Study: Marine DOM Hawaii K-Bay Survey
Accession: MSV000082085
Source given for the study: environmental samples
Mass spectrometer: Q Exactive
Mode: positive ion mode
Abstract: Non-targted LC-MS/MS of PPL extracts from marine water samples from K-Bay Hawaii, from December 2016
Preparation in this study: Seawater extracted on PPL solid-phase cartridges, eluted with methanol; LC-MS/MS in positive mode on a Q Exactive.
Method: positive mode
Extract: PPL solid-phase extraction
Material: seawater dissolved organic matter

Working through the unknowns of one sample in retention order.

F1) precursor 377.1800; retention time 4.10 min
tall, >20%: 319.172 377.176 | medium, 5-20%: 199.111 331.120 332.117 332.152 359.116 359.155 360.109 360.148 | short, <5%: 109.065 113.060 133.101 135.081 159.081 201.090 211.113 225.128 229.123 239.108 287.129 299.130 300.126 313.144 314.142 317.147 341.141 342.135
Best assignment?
Fragments with one fitting formula: 133.101 C10H13+, 113.060 C6H9O2+. No confident formula. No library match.

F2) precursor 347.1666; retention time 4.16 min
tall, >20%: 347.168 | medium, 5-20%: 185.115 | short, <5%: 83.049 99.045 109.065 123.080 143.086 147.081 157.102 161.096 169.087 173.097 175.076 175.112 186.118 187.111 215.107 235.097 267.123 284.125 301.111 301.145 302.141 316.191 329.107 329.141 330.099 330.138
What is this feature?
Precursor loses C6H10O5 to 185.115. C14H28NaO8+; most likely C14H28O8 as [M+Na]+. No structure assigned. A better scan would help confirm this. (p = 0.74)

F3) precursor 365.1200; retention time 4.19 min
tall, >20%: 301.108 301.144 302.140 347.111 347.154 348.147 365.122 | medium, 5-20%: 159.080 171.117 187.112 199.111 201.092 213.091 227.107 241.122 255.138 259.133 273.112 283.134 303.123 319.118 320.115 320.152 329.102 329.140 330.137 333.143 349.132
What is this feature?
Precursor loses H2O to 347.111. Tentative composition C16H22NaO8+. This ion alone may not settle the call. (p = 0.70)

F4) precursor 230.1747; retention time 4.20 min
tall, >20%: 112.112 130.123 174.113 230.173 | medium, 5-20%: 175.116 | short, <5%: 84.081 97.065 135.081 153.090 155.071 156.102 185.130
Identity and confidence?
Precursor loses C4H8 to 174.113. [M+H]+ of C12H23NO3; probably Icaridin, CCC(C)OC(=O)N1CCCCC1CCO or a near isomer. (p = 0.79).
Ranked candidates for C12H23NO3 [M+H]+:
  0.40 Icaridin, CCC(C)OC(=O)N1CCCCC1CCO
  0.60 none of these

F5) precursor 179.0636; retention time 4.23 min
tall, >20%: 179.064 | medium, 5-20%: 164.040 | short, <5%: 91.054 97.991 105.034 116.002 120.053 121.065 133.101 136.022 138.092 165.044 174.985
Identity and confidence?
C9H11N2S+; most likely C9H10N2S as [M+H]+. No structure assigned.

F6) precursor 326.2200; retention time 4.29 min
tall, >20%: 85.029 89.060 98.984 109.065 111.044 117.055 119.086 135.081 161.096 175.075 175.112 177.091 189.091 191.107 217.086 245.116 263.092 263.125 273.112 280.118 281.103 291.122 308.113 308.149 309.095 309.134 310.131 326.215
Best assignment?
Probably not a sample metabolite as such: calcium adduct ion, CaC14H35N2O2Na+. (p = 0.54)

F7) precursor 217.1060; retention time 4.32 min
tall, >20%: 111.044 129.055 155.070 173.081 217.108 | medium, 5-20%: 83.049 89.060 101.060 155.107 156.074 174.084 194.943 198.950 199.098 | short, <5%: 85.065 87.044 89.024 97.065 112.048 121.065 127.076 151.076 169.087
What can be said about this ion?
[M+H]+ of C10H16O5; best candidate, uncertain: Lactone G (AA-DEG), O=C1CCCCC(=O)OCCOCCO1. (p = 0.62).
Ranked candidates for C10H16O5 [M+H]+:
  0.62 Lactone G (AA-DEG), O=C1CCCCC(=O)OCCOCCO1
  0.38 none of these

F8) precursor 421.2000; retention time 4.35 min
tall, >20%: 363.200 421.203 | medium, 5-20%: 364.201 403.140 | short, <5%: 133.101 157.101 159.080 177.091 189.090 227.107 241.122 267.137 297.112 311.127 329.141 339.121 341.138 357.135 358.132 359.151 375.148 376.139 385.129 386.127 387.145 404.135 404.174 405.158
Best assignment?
Precursor loses NH3 to 404.174. Fragments with one fitting formula: 157.101 C12H13+, 133.101 C10H13+. No confident formula. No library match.

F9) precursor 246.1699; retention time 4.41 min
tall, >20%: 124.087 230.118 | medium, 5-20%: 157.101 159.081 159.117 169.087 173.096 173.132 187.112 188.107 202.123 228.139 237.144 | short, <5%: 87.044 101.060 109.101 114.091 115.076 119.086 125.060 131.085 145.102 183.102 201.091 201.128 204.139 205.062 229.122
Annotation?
Composition C12H24NO4+; not identified further. A better scan would help confirm this.

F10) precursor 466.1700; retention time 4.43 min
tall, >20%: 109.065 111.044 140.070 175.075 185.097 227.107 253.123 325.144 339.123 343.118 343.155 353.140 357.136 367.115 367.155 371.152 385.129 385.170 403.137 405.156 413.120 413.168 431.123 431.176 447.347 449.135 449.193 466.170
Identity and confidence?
No confident formula. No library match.

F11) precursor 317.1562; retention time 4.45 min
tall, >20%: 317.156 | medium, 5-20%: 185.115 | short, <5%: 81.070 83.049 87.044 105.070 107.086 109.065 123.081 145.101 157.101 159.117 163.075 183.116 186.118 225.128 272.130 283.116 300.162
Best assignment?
Precursor loses C5H8O4 to 185.115. Peaks explained: 185.115 C8H18NaO3+, 163.075 C10H11O2+, 157.101 C12H13+, 107.086 C8H11+. Tentative composition C13H26NaO7+. (p = 0.62)

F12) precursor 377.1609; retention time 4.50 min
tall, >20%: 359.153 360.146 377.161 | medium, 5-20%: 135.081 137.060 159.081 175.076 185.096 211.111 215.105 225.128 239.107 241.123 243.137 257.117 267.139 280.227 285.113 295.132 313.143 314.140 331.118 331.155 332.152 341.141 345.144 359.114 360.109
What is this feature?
Precursor loses H2O to 359.153, 2 H2O to 341.141, CH2O2 to 331.155. Tentative composition C20H25O7+. (p = 0.64).
Ranked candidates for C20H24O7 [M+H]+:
  0.32 Ailanthone, C=C1C(O)C2(O)OCC34C(CC5C(C)=CC(=O)C(O)C5(C)C23)OC(=O)CC14
  0.06 Shinjudilactone, CC1=CC(=O)C(O)C2(C)C1CC1OC(=O)CC3C(C)C4(O)C(=O)OCC13C42
  0.62 none of these

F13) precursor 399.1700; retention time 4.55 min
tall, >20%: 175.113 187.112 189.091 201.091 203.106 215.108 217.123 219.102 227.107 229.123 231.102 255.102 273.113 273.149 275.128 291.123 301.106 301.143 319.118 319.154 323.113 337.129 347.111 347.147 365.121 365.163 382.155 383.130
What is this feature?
No confident formula. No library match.

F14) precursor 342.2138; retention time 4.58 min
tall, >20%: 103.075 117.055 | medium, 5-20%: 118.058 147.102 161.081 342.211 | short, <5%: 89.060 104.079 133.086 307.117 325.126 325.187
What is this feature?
[M+NH4]+ of C14H28O8; best candidate, uncertain: COCCOCCOCCOCCOCCOCC(=O)OC. Likely class: Carboxylic acids and derivatives. (p = 0.62).
Ranked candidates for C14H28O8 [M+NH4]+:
  0.62 COCCOCCOCCOCCOCCOCC(=O)OC
  0.38 none of these

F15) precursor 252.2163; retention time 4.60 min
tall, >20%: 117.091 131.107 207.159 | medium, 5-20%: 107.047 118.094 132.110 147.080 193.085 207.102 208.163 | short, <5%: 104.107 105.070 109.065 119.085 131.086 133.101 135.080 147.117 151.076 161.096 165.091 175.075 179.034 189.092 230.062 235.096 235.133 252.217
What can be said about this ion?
Precursor loses C2H7N to 207.159. C12H30NO4+; most likely C12H26O4 as [M+NH4]+. No structure assigned. A better scan would help confirm this. (p = 0.84)

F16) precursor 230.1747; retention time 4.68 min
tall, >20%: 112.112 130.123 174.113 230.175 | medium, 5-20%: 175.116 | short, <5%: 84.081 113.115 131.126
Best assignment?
Precursor loses C4H8 to 174.113. Fragment formulas: 174.113 C8H16NO3+, 130.123 C7H16NO+, 112.112 C7H14N+. [M+H]+ of C12H23NO3; probably Icaridin, CCC(C)OC(=O)N1CCCCC1CCO or a near isomer. Likely class: Piperidines. (p = 0.80).
Ranked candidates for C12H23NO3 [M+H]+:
  0.43 Icaridin, CCC(C)OC(=O)N1CCCCC1CCO
  0.57 none of these

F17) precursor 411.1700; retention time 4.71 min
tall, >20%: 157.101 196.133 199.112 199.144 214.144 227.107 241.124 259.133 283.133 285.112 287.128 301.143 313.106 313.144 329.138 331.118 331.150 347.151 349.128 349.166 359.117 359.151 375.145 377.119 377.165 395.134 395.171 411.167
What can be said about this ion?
Fragments with one fitting formula: 157.101 C12H13+. No confident formula. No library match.

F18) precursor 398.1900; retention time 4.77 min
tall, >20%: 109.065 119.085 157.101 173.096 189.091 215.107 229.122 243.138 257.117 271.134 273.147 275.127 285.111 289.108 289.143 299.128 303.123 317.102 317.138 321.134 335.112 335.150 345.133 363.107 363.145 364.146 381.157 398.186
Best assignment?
Fragments with one fitting formula: 157.101 C12H13+, 119.085 C9H11+. No confident formula. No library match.

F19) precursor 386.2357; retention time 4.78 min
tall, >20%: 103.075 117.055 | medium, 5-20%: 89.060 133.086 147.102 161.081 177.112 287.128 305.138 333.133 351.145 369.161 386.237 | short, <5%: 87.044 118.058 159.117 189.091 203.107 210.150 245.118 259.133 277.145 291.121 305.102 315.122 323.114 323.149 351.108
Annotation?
[M+NH4]+ of C16H32O9; a weak lead is COCCOCCOCCOCCOCCOCCOCC(=O)OC or something close to it. (p = 0.50).
Ranked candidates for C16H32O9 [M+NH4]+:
  0.35 COCCOCCOCCOCCOCCOCCOCC(=O)OC
  0.05 COCCOCCOCCOCCOCCOCCOCCC(=O)O
  0.60 none of these
